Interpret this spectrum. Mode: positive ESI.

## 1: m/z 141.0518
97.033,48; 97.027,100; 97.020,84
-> Tentative composition C5H10NaO3+. Some main peaks are unassigned, so the spectrum may be mixed. Retention 351 s.

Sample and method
Source given for the study: Fungi
Instrument: micrOTOF
Preparation in this study: Crude extracts of fungal pure cultures analysed by UPLC-HR-ESI-MS/MS on a micrOTOF instrument.
Sample: method: UPLC-HR-ESI-MS/MS micrOTOF; material: crude extract of pure culture; setting: root endosphere of plants, Europe
Title: Metabolomics-based chemotaxonomy of root endophytic fungi - UPLC-HR-ESI-MS/MS dataset
Keywords: Endophytes, Fungi
